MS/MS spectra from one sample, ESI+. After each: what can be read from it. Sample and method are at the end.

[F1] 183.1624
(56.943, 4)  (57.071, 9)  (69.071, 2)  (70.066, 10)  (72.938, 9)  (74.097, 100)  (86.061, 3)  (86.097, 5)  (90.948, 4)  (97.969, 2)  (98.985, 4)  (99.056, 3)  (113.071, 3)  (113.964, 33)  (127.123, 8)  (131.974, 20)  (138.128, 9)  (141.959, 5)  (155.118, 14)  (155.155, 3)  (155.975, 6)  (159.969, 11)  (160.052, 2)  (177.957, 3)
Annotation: Fragments with one fitting formula: 138.128 C9H16N+, 127.123 C7H15N2+, 86.097 C5H12N+. RT 2.2 min.

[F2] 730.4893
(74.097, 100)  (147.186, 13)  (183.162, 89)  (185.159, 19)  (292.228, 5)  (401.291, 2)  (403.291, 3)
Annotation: Formula candidates: C42H68NO9+, score 0.57. The first would be C42H67NO9 as [M+H]+. Assuming C42H68NO9+: fragments: 292.228 C18H30NO2+, 74.097 C4H12N+. RT 2.0 min.

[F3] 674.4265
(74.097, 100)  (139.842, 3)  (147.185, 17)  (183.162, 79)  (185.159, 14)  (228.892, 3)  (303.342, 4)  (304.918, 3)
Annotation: Fragments with one fitting formula: 74.097 C4H12N+. Formula candidates: C38H60NO9+, score 0.42. RT 2.1 min.

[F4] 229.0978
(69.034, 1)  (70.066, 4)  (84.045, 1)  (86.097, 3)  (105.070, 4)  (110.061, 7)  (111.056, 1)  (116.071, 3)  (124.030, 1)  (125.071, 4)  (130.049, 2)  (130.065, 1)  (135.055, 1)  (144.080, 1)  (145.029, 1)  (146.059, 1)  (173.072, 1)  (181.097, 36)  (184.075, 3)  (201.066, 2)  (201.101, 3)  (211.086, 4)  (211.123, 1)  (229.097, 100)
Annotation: Tentative composition C13H13N2O2+. RT 1.8 min.

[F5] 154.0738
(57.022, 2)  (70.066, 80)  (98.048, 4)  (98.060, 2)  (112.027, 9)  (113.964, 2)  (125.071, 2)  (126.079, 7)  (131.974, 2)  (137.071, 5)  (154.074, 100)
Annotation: Neutral losses: C3H6 to 112.027. Fragments with one fitting formula: 137.071 C7H9N2O+. RT 1.8 min.

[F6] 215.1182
(68.050, 47)[C4H6N+]  (70.066, 7)[C4H8N+]  (91.055, 3)  (120.081, 35)[C8H10N+ loss of C5H5NO]  (130.065, 3)  (160.112, 7)[C11H14N+ loss of C2HNO]  (167.081, 3)  (169.134, 3)  (170.097, 10)[C12H12N+ loss of CH3NO]  (187.123, 100)[C12H15N2+ loss of CO]  (197.071, 3)  (197.128, 5)  (215.118, 46)[C13H15N2O+ precursor]
Annotation: Tentative composition C13H15N2O+. (p = 0.86). RT 1.7 min.

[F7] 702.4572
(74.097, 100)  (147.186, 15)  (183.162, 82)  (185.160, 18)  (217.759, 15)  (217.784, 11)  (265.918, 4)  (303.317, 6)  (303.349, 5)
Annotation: Fragments with one fitting formula: 74.097 C4H12N+. Formula candidates: C40H64NO9+, score 0.38. RT 2.1 min.

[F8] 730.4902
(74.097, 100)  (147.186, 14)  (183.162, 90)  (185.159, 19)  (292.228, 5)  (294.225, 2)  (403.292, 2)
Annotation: Fragments with one fitting formula: 74.097 C4H12N+. Formula candidates: C42H68NO9+, score 0.33. RT 1.9 min.

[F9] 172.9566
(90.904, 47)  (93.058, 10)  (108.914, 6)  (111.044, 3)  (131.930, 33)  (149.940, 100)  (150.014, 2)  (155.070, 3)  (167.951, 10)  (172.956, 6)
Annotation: Likely inorganic or metal-containing ion. (p = 0.80). RT 2.2 min.

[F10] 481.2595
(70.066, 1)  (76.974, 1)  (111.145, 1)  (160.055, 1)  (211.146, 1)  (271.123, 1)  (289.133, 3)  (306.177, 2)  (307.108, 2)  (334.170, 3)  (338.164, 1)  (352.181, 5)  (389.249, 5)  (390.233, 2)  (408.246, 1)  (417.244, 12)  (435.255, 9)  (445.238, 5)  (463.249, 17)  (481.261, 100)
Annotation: Neutral losses: H2O to 463.249, CH2O2 to 435.255, CH2O2 + H2O to 417.244. RT 1.7 min.

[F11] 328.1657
(74.097, 6)[C4H12N+]  (80.050, 5)[C5H6N+]  (92.050, 3)[C6H6N+]  (106.065, 5)[C7H8N+]  (107.050, 4)[C7H7O+]  (121.076, 7)[C7H9N2+]  (128.041, 3)  (130.066, 12)[C9H8N+]  (145.077, 6)[C9H9N2+]  (147.092, 13)[C9H11N2+]  (163.087, 5)[C9H11N2O+]  (165.104, 3)  (167.118, 20)[C9H15N2O+]  (169.076, 5)[C11H9N2+]  (175.086, 12)[C10H11N2O+]  (193.097, 12)[C10H13N2O2+]  (195.113, 4)[C10H15N2O2+]  (222.124, 22)[C11H16N3O2+]  (250.134, 34)[C16H16N3+ loss of C2H6O3]  (264.151, 11)[C17H18N3+ loss of CH2O2 + H2O]  (266.129, 5)[C16H16N3O+ loss of C2H6O2]  (274.135, 10)[C18H16N3+ loss of 3 H2O]  (280.146, 7)[C17H18N3O+ loss of CH4O2]  (282.125, 3)[C16H16N3O2+ loss of C2H6O]  (292.144, 58)[C18H18N3O+ loss of 2 H2O]  (305.037, 6)  (310.155, 55)[C18H20N3O2+ loss of H2O]  (328.166, 100)[C18H22N3O3+ precursor]
Annotation: Likely formula C18H21N3O3 ([M+H]+, ion C18H22N3O3+). (p = 0.81). RT 2.3 min.

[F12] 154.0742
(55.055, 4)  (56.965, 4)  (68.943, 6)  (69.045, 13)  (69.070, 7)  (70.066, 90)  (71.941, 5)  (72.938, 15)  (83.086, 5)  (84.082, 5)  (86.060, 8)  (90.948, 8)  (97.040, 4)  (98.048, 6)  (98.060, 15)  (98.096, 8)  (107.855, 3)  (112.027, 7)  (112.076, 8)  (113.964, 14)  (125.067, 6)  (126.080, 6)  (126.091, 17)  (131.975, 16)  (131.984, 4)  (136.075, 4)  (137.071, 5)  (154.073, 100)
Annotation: Fragments with one fitting formula: 137.071 C7H9N2O+, 112.076 C6H10NO+, 98.060 C5H8NO+, 86.060 C4H8NO+, 69.045 C3H5N2+. RT 1.7 min.

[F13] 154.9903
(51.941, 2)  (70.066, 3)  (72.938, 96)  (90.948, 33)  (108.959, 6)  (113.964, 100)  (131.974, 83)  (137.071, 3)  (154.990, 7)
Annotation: Likely inorganic or metal-containing ion. (p = 0.80). RT 2.3 min.

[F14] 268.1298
(57.071, 7)[C4H9+]  (74.097, 8)[C4H12N+]  (86.097, 10)[C5H12N+]  (94.066, 16)[C6H8N+]  (96.081, 9)[C6H10N+]  (97.942, 6)  (122.097, 20)[C8H12N+]  (130.065, 7)[C9H8N+]  (136.062, 7)  (137.034, 9)[C6H5N2O2+]  (138.128, 20)[C9H16N+]  (139.087, 19)[C7H11N2O+]  (141.102, 9)[C7H13N2O+]  (149.035, 29)[C7H5N2O2+]  (150.128, 100)[C10H16N+]  (171.063, 7)  (205.098, 27)[C11H13N2O2+ loss of CH5NO2]  (222.160, 24)  (250.132, 6)
Annotation: Likely formula C12H17N3O4 ([M+H]+, ion C12H18N3O4+). Likely class: Carboxylic acids and derivatives. A better scan would help confirm this. (p = 0.77). RT 2.2 min.

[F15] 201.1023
(60.045, 1)[C2H6NO+]  (66.034, 4)[C4H4N+]  (86.097, 9)  (88.113, 2)  (91.055, 1)[C7H7+]  (102.949, 1)  (105.034, 1)[C7H5O+ loss of C5H8N2]  (105.070, 1)  (107.050, 1)[C7H7O+ loss of C5H6N2]  (107.061, 1)[C6H7N2+ loss of C6H6O]  (108.068, 1)  (118.065, 3)[C8H8N+ loss of C4H5NO]  (125.071, 15)[C6H9N2O+ loss of C6H4]  (131.049, 1)[C9H7O+ loss of C3H6N2]  (132.959, 1)  (141.065, 1)  (145.085, 1)  (155.975, 3)  (156.081, 1)[C11H10N+ loss of CH3NO]  (156.101, 1)  (158.083, 3)[C10H10N2+•]  (160.075, 1)  (163.087, 1)[C9H11N2O+ loss of C3H2]  (177.957, 2)  (183.092, 1)[C12H11N2+ loss of H2O]  (184.076, 2)[C12H10NO+ loss of NH3]  (186.079, 1)  (201.103, 100)[C12H13N2O+ precursor]
Annotation: Likely formula C12H12N2O ([M+H]+, ion C12H13N2O+). (p = 0.74). RT 2.2 min.

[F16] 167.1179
(68.050, 7)[C4H6N+ loss of C5H9NO]  (70.066, 15)[C4H8N+ loss of C5H7NO]  (72.082, 3)  (82.066, 3)  (83.061, 3)  (84.081, 6)[C5H10N+ loss of C4H5NO]  (84.960, 63)  (102.971, 10)  (107.086, 8)[C8H11+ loss of CH4N2O]  (111.055, 3)  (111.092, 3)  (112.113, 3)  (115.970, 3)  (120.981, 2)  (121.101, 4)  (125.071, 5)[C6H9N2O+ loss of C3H6]  (138.079, 2)  (139.087, 14)[C7H11N2O+ loss of C2H4]  (139.123, 100)[C8H15N2+ loss of CO]  (143.998, 2)  (149.095, 3)  (149.107, 4)  (167.118, 68)[C9H15N2O+ precursor]
Annotation: Tentative composition C9H15N2O+. (p = 0.77). RT 2.3 min.

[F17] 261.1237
(70.066, 88)[C4H8N+]  (91.055, 3)  (98.061, 28)[C5H8NO+]  (107.050, 31)[C7H7O+]  (113.071, 5)[C5H9N2O+]  (119.050, 4)[C8H7O+]  (120.081, 12)[C8H10N+]  (136.076, 100)[C8H10NO+]  (144.045, 12)[C9H6NO+]  (147.044, 5)[C9H7O2+]  (154.074, 8)  (155.082, 16)[C7H11N2O2+]  (173.071, 3)  (174.074, 4)  (184.112, 4)  (187.123, 4)[C12H15N2+ loss of C2H2O3]  (188.107, 3)  (215.118, 5)[C13H15N2O+ loss of CH2O2]  (216.081, 3)  (218.096, 4)  (231.069, 2)  (232.100, 4)  (233.107, 16)  (233.129, 5)[C13H17N2O2+ loss of CO]  (243.092, 3)  (244.075, 7)  (244.133, 6)  (261.124, 32)[C14H17N2O3+ precursor]
Annotation: [M+H]+ of C14H16N2O3; probably cyclo(tyrosyl-prolyl), O=C1NC(Cc2ccc(O)cc2)C(=O)N2CCCC12 or a near isomer. Likely class: Carboxylic acids and derivatives. (p = 0.85). RT 2.2 min.
Chance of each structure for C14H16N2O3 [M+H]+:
- cyclo(tyrosyl-prolyl), O=C1NC(Cc2ccc(O)cc2)C(=O)N2CCCC12 (0.85)
- other (0.15)

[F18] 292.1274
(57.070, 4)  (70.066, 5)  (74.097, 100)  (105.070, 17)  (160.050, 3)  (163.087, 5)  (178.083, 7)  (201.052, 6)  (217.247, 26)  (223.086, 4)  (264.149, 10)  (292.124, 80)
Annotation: Fragments with one fitting formula: 163.087 C9H11N2O+, 105.070 C8H9+. RT 2.0 min.

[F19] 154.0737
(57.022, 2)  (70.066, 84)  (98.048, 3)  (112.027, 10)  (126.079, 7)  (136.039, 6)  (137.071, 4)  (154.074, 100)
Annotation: Neutral losses: C3H6 to 112.027. Fragments with one fitting formula: 137.071 C7H9N2O+. RT 1.9 min.

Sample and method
Source: Bacillus subtilis
Study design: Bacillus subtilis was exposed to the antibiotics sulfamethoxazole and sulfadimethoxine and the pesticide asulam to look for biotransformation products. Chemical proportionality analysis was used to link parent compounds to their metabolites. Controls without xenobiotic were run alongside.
Run details: treatment: untreated control
Data set: ChemProp2-Xenobiotic Metabolism
Keywords: xenobiotic, sulfamethoxazole, sulfadimethoxine, asulam
